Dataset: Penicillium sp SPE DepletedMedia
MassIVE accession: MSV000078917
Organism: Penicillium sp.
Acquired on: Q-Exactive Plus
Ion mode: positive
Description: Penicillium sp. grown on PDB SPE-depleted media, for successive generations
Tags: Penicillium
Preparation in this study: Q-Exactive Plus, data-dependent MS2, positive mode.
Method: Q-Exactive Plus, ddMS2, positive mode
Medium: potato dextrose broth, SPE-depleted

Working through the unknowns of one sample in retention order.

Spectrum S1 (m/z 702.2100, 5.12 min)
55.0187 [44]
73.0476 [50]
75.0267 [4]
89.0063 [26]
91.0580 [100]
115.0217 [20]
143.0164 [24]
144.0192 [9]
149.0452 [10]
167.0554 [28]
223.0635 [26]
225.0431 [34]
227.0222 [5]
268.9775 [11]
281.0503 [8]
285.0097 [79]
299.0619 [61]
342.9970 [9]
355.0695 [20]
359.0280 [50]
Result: Reads as siloxane background ion. Estimated probability 0.95.

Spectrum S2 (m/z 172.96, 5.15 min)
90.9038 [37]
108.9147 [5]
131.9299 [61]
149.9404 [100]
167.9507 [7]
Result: Reads as inorganic or metal-containing ion. Estimated probability 0.80.

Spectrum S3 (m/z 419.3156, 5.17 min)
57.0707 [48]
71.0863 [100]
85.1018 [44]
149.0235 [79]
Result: Fragments with one fitting formula: 149.0235 C8H5O3+, 85.1018 C6H13+.

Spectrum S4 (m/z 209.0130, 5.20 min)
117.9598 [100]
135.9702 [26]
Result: Reads as inorganic or metal-containing ion. Estimated probability 0.80.

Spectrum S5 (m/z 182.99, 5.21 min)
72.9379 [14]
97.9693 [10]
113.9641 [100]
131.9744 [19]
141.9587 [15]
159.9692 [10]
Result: Reads as inorganic or metal-containing ion. Estimated probability 0.80.

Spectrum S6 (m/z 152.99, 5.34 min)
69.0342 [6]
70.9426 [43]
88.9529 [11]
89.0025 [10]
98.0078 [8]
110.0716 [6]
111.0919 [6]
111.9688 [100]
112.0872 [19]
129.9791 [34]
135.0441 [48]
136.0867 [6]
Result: Not annotated.

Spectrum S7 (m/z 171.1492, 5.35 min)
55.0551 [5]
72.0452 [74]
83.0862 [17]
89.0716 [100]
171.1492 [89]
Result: Fragments with one fitting formula: 89.0716 C3H9N2O+, 83.0862 C6H11+.

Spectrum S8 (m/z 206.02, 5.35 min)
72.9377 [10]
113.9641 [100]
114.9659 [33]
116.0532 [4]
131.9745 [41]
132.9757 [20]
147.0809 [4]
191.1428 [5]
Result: Reads as inorganic or metal-containing ion. Estimated probability 0.80.

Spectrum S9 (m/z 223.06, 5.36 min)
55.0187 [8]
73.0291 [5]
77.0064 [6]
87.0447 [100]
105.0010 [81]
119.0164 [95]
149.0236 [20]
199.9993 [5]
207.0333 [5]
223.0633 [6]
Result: Fragments with one fitting formula: 149.0236 C8H5O3+, 87.0447 C4H7O2+, 73.0291 C3H5O2+.

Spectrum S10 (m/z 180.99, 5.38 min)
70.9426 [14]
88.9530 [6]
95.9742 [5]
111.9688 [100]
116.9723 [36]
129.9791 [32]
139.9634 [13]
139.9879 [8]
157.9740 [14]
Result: Reads as inorganic or metal-containing ion. Estimated probability 0.80.

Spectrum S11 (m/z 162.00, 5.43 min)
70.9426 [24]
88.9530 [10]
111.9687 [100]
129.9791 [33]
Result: Reads as inorganic or metal-containing ion. Estimated probability 0.80.

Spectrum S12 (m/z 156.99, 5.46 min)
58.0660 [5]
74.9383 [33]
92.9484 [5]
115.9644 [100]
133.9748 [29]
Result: Reads as inorganic or metal-containing ion. Estimated probability 0.80.

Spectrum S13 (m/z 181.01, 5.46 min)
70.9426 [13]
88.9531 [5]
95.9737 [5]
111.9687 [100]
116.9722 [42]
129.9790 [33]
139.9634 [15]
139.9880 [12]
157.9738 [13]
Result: Reads as inorganic or metal-containing ion. Estimated probability 0.80.

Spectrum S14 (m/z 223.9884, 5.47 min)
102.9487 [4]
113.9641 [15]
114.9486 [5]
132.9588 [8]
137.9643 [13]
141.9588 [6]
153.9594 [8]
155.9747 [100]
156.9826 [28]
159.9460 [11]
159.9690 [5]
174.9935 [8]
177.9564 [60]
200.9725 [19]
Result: Reads as inorganic or metal-containing ion. Estimated probability 0.80.

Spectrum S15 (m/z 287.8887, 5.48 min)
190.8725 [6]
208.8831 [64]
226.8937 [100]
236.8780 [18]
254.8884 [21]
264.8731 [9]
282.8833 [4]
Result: Reads as inorganic or metal-containing ion. Estimated probability 0.80.

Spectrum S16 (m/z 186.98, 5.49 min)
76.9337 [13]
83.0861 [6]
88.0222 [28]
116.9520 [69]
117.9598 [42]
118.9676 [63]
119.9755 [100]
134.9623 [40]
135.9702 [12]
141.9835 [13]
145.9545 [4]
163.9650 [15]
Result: Reads as inorganic or metal-containing ion. Estimated probability 0.80.
